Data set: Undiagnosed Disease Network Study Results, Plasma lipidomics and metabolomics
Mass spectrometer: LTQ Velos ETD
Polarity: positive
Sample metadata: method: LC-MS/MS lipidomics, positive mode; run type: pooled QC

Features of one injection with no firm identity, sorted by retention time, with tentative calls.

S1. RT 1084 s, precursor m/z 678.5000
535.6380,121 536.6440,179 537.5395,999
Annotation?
Likely inorganic or metal-containing ion.

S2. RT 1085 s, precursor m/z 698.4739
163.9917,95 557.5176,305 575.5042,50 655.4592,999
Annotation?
Composition C36H70NNaO8P+; not identified further. This scan alone may not settle the call.

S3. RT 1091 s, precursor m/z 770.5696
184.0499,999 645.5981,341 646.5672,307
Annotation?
Ion C43H81NO8P+, likely [M+H]+ of C43H80NO8P; structure open. Class: Glycerophospholipids.

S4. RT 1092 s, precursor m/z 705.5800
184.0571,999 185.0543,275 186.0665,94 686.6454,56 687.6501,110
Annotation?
Ion formula probably C40H82O7P+. This scan alone may not settle the call.

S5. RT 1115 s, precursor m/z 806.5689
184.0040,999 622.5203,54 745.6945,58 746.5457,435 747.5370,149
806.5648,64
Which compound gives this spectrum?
Tentatively the lipid PC 38:6 (C46H80NO8P, [M+H]+). This scan alone may not settle the call.
Assigned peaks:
746.5457: C44H77NO6P+ (C2H4O2 lost)
806.5648: C46H81NO8P+ precursor

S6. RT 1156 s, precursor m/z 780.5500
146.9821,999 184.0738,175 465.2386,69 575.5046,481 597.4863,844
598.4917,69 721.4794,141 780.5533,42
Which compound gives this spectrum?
Ion C42H80NNaO8P+, likely [M+Na]+ of C42H80NO8P; structure open. Class: Glycerophospholipids.
Assigned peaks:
146.9821: C2H5NaO4P+
465.2386: C23H39NaO6P+
575.5046: C37H67O4+
721.4794: C39H71NaO8P+ (C3H9N lost)
780.5533: C42H80NNaO8P+ precursor

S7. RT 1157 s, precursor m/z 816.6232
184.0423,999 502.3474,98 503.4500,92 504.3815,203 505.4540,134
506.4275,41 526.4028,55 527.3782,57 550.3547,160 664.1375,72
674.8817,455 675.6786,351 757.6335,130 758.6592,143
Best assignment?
Ion formula probably C44H87N3O8P+. This ion alone may not settle the call.

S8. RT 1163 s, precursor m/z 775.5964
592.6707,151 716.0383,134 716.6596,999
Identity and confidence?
Ion formula probably C42H84N2O8P+. Some main peaks are unassigned, so the spectrum may be mixed.

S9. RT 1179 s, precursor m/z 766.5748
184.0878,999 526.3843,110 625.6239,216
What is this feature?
Ion formula probably C44H81NO7P+. Class: Glycerophospholipids.

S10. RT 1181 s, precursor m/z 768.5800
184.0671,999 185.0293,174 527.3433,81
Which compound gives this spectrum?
Ion formula probably C44H81NO7P+. What was isolated is the M+2 isotope of that ion.

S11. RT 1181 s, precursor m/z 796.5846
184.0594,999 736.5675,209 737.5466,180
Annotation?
Ion formula probably C45H83NO8P+. This scan alone may not settle the call.

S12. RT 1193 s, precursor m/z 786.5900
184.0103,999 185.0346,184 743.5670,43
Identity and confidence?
Ion formula probably C44H83NO8P+. What was isolated is the M+2 isotope of that ion.

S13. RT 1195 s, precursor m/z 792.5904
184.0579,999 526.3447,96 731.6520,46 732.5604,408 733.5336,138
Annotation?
Ion formula probably C46H83NO7P+.

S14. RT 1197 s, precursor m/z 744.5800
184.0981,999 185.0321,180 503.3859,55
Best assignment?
Ion formula probably C42H81NO7P+. What was isolated is the M+2 isotope of that ion.

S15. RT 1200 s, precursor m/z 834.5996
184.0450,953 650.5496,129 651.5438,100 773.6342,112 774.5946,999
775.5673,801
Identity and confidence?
Ion formula probably C48H85NO8P+. This scan alone may not settle the call.
Assigned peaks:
774.5946: C47H83O6P+•
775.5673: C46H80O7P+ (C2H5NO lost)

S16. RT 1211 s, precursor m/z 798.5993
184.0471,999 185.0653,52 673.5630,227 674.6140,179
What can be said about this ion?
Ion formula probably C45H85NO8P+. This scan alone may not settle the call. Some main peaks are unassigned, so the spectrum may be mixed.

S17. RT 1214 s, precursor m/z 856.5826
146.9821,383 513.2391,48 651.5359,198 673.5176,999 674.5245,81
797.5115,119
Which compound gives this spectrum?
Tentatively the lipid PC 40:6 (C48H84NO8P, [M+Na]+).
Assigned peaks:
146.9821: C2H5NaO4P+
513.2391: C27H39NaO6P+
797.5115: C45H75NaO8P+ (C3H9N lost)

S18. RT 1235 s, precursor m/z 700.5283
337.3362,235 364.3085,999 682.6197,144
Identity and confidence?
Ion formula probably C39H75NO7P+.

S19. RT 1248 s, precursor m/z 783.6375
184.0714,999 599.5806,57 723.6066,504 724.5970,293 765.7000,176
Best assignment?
Ion formula probably C45H88N2O6P+. This scan alone may not settle the call.
